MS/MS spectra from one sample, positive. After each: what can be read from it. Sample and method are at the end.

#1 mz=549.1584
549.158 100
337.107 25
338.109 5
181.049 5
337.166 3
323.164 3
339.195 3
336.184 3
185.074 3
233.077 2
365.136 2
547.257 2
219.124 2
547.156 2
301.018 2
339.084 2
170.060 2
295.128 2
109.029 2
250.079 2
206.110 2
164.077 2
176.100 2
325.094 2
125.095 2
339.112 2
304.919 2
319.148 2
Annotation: Ion formula probably C24H30NaO13+. A better scan would help confirm this. (p = 0.79). It comes off at 3.3 min.
Fragment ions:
  549.158 C24H30NaO13+ (precursor)
  339.084 C17H16NaO6+
  337.107 C11H22NaO10+
  323.164 C21H23O3+
  319.148 C16H24NaO5+
  301.018 C11H9O10+
  295.128 C17H20NaO3+
  233.077 C11H14NaO4+
  181.049 C9H9O4+
  125.095 C8H13O+
  109.029 C6H5O2+

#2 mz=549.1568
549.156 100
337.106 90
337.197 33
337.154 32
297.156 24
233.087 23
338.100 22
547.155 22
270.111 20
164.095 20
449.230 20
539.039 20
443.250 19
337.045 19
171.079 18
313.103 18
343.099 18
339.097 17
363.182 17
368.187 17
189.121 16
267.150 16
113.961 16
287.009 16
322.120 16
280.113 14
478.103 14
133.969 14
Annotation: Ion formula probably C24H30NaO13+. A better scan would help confirm this. It comes off at 3.3 min.

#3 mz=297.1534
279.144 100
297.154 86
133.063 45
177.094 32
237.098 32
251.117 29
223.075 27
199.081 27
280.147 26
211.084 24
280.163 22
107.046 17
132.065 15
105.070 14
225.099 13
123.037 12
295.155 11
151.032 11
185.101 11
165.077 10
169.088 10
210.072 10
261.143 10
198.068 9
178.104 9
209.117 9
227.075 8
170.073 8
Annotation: Low-mass fragments fit 132.065 C5H10NO3+, 105.070 C8H9+. Formula: undetermined. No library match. It comes off at 3.3 min.

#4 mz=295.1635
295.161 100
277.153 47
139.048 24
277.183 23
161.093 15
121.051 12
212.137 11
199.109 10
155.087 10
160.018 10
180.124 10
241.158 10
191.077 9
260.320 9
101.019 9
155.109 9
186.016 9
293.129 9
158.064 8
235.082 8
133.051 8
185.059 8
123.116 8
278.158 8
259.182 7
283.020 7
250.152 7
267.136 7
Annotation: Neutral losses: H2O to 277.153. Low-mass fragments fit 123.116 C9H15+. Formula: undetermined. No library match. It comes off at 3.4 min.

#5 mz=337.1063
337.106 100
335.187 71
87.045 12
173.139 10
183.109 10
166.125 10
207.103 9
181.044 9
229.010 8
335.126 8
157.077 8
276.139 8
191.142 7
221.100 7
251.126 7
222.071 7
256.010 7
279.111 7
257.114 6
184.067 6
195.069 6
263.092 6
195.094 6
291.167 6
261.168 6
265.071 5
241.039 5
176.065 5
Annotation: Ion formula probably C18H18NaO5+. Another ion of the same compound would help confirm this. It comes off at 3.4 min.

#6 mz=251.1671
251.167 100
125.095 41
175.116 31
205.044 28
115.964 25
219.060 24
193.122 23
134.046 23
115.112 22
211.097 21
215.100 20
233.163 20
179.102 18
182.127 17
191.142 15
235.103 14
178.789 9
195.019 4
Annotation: Ion formula probably C12H27O3S+. It comes off at 3.4 min.

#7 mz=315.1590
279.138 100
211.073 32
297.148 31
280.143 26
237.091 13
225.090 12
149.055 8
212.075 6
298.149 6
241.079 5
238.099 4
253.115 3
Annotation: Tentatively Oc1ccc2cc1Oc1ccc(cc1)CCC(O)CC(O)CC2 or a related isomer (C19H22O4, [M+H]+). (p = 0.51). It comes off at 3.4 min.
Fragment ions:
  297.148 C19H21O3+ loss of H2O
  279.138 C19H19O2+ loss of 2 H2O
  237.091 C16H13O2+ loss of C3H10O2
  225.090 C15H13O2+ loss of C4H10O2
  211.073 C14H11O2+ loss of C5H12O2
Structure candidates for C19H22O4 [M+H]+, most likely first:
  Oc1ccc2cc1Oc1ccc(cc1)CCC(O)CC(O)CC2: 27%
  Oc1ccc2cc1Oc1ccc(cc1)CCCCC(O)C(O)C2 (in silico): 4%
  Oc1ccc2cc1Oc1ccc(cc1)C(O)CCCC(O)CC2: 4%
  Oc1ccc2cc1Oc1ccc(cc1)C(O)CC(O)CCCC2: 3%
  none of these: 62%

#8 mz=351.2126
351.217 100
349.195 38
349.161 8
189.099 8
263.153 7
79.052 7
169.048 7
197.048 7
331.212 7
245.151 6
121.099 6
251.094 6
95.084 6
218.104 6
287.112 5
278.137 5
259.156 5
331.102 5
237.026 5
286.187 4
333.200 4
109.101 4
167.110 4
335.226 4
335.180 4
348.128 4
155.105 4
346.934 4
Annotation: Neutral losses: H2O to 333.200. Low-mass fragments fit 109.101 C8H13+. Formula: undetermined. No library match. It comes off at 3.6 min.

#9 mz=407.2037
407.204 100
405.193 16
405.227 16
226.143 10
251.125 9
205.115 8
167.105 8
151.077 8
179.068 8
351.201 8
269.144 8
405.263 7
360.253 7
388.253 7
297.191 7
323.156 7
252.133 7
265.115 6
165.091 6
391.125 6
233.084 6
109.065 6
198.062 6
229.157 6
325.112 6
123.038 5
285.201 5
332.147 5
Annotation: Ion formula probably C22H31O7+. A better scan would help confirm this. It comes off at 3.6 min.

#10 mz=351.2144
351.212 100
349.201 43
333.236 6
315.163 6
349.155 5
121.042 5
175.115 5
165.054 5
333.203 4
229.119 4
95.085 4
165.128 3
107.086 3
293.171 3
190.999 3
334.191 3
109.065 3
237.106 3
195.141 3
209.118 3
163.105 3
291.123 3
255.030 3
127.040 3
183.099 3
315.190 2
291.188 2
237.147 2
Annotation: Ion formula probably C20H31O5+. A better scan would help confirm this. It comes off at 3.6 min.

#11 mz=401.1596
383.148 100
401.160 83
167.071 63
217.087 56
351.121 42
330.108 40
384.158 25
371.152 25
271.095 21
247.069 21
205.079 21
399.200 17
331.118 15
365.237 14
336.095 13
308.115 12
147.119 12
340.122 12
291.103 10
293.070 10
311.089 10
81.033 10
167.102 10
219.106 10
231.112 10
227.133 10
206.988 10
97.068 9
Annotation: Ion formula probably C22H25O7+. Likely class: Furanoid lignans. (p = 0.87). It comes off at 3.6 min.
Fragment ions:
  401.160 C22H25O7+ (precursor)
  383.148 C22H23O6+ loss of H2O
  351.121 C21H19O5+ loss of CH6O2
  331.118 C18H19O6+ loss of C4H6O
  311.089 C18H15O5+ loss of C4H10O2
  291.103 C19H15O3+ loss of C3H10O4
  271.095 C16H15O4+ loss of C6H10O3
  217.087 C13H13O3+ loss of C9H12O4
  81.033 C5H5O+
Structure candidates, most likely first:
  syringaresinol, COc1cc(C2OCC3C(c4cc(OC)c(O)c(OC)c4)OCC23)cc(OC)c1O as [M+H-H2O]+: 25%
  Furaquinocin G, COC1=C(C)C(=O)c2c(cc(O)c3c2OC(C)C3(C)C2CC=C(C)C(O)O2)C1=O as [M+H]+: 4%
  none of these: 71%

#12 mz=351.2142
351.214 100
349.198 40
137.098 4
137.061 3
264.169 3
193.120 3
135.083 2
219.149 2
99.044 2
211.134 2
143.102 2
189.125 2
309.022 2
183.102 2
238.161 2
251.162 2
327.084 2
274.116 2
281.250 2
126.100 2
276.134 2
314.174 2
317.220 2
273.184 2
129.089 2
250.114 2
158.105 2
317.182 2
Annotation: The ion is C20H31O5+. A better scan would help confirm this. It comes off at 3.6 min.

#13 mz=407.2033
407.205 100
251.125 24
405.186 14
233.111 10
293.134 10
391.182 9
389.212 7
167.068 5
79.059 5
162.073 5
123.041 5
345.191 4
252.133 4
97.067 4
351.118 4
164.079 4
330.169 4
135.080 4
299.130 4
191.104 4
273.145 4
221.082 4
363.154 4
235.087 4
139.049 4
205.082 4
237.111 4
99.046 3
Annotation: Ion formula probably C22H31O7+. A better scan would help confirm this. It comes off at 3.6 min.

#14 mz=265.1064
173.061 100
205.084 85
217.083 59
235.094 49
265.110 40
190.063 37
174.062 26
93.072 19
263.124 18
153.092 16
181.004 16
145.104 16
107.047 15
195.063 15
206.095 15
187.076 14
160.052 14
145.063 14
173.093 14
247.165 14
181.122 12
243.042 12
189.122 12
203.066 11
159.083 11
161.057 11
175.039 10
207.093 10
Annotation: Ion formula probably C14H17O5+. It comes off at 3.7 min.

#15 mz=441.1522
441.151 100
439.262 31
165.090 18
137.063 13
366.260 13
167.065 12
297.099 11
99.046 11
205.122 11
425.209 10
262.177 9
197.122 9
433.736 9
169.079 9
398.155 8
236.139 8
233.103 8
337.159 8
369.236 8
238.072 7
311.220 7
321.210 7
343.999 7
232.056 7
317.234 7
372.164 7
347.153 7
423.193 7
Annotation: Ion formula probably C22H26NaO8+. A better scan would help confirm this. It comes off at 3.7 min.

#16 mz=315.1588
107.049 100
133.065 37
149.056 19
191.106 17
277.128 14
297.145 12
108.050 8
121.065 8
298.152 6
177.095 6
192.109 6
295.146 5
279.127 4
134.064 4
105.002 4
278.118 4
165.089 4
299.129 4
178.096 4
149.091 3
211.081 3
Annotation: Ion C19H23O4+, likely [M+H]+ of C19H22O4; structure open. A better scan would help confirm this. (p = 0.79). It comes off at 3.7 min.
Fragment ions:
  191.106 C12H15O2+ loss of C7H8O2
  133.065 C9H9O+ loss of C10H14O3
  121.065 C8H9O+ loss of C11H14O3
  107.049 C7H7O+

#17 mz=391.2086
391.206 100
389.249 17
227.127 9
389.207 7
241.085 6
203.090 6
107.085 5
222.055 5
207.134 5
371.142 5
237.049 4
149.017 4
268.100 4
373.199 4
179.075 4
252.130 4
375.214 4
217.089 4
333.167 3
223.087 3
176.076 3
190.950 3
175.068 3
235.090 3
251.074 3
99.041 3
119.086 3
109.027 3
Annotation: Ion formula probably C20H32NaO6+. A better scan would help confirm this. It comes off at 3.7 min.

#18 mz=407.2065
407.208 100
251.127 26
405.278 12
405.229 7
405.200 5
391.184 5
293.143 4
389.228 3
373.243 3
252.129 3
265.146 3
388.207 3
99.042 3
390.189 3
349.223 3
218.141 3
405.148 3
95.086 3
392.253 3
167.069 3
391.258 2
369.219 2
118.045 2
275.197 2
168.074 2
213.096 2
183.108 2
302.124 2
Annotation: Ion formula probably C22H31O7+. A better scan would help confirm this. It comes off at 3.7 min.

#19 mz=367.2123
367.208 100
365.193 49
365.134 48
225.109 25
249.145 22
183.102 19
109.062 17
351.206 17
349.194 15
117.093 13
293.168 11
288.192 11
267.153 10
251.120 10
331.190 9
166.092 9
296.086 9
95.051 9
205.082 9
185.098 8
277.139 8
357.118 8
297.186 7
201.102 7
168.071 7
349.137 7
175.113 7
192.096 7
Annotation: Ion formula probably C20H31O6+. A better scan would help confirm this. It comes off at 3.7 min.

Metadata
Sample origin: Homo sapiens
MS platform: maXis
Preparation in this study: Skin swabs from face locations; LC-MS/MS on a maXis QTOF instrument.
Time: end of washout, week 4
Material: facial skin swab
Treatment: no cleanser (washout, water only)
Dataset: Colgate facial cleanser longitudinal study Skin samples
Keywords: Facial cleanser, skin, temporal
